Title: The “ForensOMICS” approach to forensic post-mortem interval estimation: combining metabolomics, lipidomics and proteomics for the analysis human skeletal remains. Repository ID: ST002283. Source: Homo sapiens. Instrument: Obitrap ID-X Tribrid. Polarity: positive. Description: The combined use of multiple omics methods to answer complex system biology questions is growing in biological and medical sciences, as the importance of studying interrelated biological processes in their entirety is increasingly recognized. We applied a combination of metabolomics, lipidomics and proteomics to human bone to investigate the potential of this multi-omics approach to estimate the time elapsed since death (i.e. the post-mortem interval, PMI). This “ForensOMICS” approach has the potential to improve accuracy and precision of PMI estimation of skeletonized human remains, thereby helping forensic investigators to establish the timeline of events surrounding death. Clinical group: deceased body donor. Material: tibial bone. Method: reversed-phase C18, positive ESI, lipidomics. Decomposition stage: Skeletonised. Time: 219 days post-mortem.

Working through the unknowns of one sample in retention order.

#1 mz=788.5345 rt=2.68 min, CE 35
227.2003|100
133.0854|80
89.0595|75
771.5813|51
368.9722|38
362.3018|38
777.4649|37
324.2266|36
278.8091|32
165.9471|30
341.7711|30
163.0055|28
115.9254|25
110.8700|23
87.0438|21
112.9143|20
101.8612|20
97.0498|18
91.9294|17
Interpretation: The ion is C38H78NO15+. This scan alone may not settle the call. The spectrum may be mixed.

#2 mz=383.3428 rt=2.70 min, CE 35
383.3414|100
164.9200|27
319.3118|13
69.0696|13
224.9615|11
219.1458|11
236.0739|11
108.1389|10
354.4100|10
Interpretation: Best ion formula, uncertain: C26H43N2+. This scan alone may not settle the call.

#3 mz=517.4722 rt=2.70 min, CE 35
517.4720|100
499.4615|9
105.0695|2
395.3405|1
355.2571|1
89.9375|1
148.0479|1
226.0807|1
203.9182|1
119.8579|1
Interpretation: Neutral losses: H2O to 499.4615. Tentative formulas, best first: C33H61N2O2+ (40% of fragment height). If right, neutral C33H60N2O2, [M+H]+. Assuming C33H61N2O2+: peaks explained: 499.4615 C33H59N2O+, 105.0695 C8H9+. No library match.

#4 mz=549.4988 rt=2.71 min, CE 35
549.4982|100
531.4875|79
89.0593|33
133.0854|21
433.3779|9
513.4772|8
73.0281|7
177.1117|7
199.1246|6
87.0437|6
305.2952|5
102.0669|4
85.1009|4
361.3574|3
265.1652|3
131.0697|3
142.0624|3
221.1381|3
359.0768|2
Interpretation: Best ion formula, uncertain: C34H65N2O3+. The spectrum may be mixed.
Possible structures for C34H64N2O3 [M+H]+ (probability): CCCCCCCCCCCCC(O)C1CCC(C(O)CCCCCCCCCCCCc2ccnn2C)O1: 0.40; other: 0.60
Peak assignments: m/z 73.0281 C3H5O2+; m/z 85.1009 C6H13+; m/z 87.0437 C4H7O2+; m/z 305.2952 C20H37N2+; m/z 361.3574 C24H45N2+; m/z 433.3779 C27H49N2O2+; m/z 513.4772 C34H61N2O+; m/z 531.4875 C34H63N2O2+; m/z 549.4982 precursor

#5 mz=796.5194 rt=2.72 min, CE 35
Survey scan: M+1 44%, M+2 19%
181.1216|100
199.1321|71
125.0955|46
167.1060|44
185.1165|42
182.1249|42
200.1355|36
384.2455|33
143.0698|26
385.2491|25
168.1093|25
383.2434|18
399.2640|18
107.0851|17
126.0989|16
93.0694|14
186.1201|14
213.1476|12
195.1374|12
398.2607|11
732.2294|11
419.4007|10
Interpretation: Likely Trinactin, CCC1CC2CCC(O2)C(C)C(=O)OC(CC)CC2CCC(O2)C(C)C(=O)OC(CC)CC2CCC(O2)C(C)C(=O)OC(C)CC2CCC(O2)C(C)C(=O)O1 or a close isomer (C43H70O12, [M+NH4]+).
Possible structures for C43H70O12 [M+NH4]+ (probability): Trinactin, CCC1CC2CCC(O2)C(C)C(=O)OC(CC)CC2CCC(O2)C(C)C(=O)OC(CC)CC2CCC(O2)C(C)C(=O)OC(C)CC2CCC(O2)C(C)C(=O)O1: 0.35; CCC1CC2CCC(O2)C(C)C(=O)OC(C)CC2CCC(O2)C(C)C(=O)OC(C(C)C)CC2CCC(O2)C(C)C(=O)OC(C)CC2CCC(O2)C(C)C(=O)O1: 0.23; other: 0.42
Peak assignments: m/z 93.0694 C7H9+; m/z 107.0851 C8H11+; m/z 125.0955 C8H13O+; m/z 143.0698 C7H11O3+; m/z 167.1060 C10H15O2+; m/z 181.1216 C11H17O2+; m/z 185.1165 C10H17O3+; m/z 195.1374 C12H19O2+; m/z 199.1321 C11H19O3+; m/z 213.1476 C12H21O3+; m/z 383.2434 C24H33NO3+•

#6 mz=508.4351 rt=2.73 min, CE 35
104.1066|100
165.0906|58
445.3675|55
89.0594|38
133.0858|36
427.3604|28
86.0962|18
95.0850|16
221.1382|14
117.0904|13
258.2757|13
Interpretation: Best ion formula, uncertain: C31H58NO4+.
Peak assignments: m/z 95.0850 C7H11+; m/z 117.0904 C6H13O2+; m/z 165.0906 C10H13O2+; m/z 445.3675 C29H49O3+

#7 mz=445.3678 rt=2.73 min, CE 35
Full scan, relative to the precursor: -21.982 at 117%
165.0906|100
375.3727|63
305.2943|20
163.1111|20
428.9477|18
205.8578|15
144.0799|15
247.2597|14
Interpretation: The ion is C29H49O3+. This scan alone may not settle the call.

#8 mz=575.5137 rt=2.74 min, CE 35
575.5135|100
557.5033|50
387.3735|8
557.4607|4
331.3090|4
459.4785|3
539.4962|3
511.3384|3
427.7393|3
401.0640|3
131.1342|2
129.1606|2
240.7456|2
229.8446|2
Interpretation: Best ion formula, uncertain: C36H67N2O3+.
Possible structures for C36H66N2O3 [M+H]+ (probability): C=C(CCCCCCCCCCCCCCCCCC)CC(O)CCCCC(CO)C(=O)c1c(C(C)C)ncn1C: 0.10; other: 0.90
Peak assignments: m/z 331.3090 C22H39N2+; m/z 387.3735 C26H47N2+; m/z 557.5033 C36H65N2O2+; m/z 575.5135 precursor

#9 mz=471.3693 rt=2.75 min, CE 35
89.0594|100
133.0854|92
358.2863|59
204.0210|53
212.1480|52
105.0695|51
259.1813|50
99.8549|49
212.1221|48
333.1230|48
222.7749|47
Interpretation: Best ion formula, uncertain: C27H51O6+. This scan alone may not settle the call.

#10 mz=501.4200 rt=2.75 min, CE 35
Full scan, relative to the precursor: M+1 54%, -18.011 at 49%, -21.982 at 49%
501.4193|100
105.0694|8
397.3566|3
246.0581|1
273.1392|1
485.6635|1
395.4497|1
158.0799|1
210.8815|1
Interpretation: By mass alone: 105.0694 C8H9+. Formula: undetermined. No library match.

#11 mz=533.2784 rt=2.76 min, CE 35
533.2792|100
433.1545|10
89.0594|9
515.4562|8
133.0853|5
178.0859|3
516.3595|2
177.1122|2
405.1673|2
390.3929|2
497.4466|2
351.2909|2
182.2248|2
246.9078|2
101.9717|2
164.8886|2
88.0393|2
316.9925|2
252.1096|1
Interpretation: Ion C35H37N2O3+, likely [M+H]+ of C35H36N2O3; structure open. Likely class: Benzopyrans. This scan alone may not settle the call. The spectrum may be mixed.
Possible structures for C35H36N2O3 [M+H]+ (probability): 2-Anilino-3-methyl-6-(dibutylamino)fluoran, CCCCN(CCCC)c1ccc2c(c1)Oc1cc(C)c(Nc3ccccc3)cc1C21OC(=O)c2ccccc21: 0.22; CCCCCCN(CC)c1ccc2c(c1)Oc1cc(C)c(Nc3ccccc3)cc1C21OC(=O)c2ccccc21: 0.08; CCCCN(CCCC)c1ccc2c(c1)Oc1cc(Nc3ccccc3)c(C)cc1C21OC(=O)c2ccccc21: 0.03; CCCCN(CCCC)c1ccc2c(c1)C1(OC(=O)c3ccccc31)c1cc(Nc3ccccc3)c(C)cc1O2: 0.03; other: 0.64
Peak assignments: m/z 88.0393 C3H6NO2+; m/z 178.0859 C10H12NO2+; m/z 433.1545 C28H21N2O3+; m/z 533.2792 precursor

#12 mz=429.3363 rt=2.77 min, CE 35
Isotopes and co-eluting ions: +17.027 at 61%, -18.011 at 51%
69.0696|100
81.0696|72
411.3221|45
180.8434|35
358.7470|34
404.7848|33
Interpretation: The ion is C28H45O3+. This scan alone may not settle the call.
Peak assignments: m/z 69.0696 C5H9+; m/z 81.0696 C6H9+

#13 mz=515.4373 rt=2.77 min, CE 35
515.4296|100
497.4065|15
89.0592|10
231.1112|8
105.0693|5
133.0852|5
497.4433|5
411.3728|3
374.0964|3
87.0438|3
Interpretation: By mass alone: 105.0693 C8H9+, 89.0592 C4H9O2+, 87.0438 C4H7O2+. Often a marker: 89.0592 (polyethylene glycol unit); isomers are possible. Formula: undetermined. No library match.

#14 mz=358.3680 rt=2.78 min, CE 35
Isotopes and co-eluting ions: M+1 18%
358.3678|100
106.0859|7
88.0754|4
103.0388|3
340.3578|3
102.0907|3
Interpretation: Tentatively Stearyldiethanolamine, CCCCCCCCCCCCCCCCCCN(CCO)CCO or a related isomer (C22H47NO2, [M+H]+).
Possible structures for C22H47NO2 [M+H]+ (probability): Stearyldiethanolamine, CCCCCCCCCCCCCCCCCCN(CCO)CCO: 0.49; other: 0.51
Peak assignments: m/z 88.0754 C4H10NO+; m/z 102.0907 C5H12NO+; m/z 106.0859 C4H12NO2+; m/z 358.3678 precursor

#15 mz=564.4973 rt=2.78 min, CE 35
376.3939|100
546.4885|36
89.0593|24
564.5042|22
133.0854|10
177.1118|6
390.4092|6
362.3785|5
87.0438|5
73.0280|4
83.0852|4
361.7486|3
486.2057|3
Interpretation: Best ion formula, uncertain: C35H66NO4+. The spectrum may be mixed.
Peak assignments: m/z 73.0280 C3H5O2+; m/z 87.0438 C4H7O2+; m/z 376.3939 C26H50N+; m/z 390.4092 C27H52N+
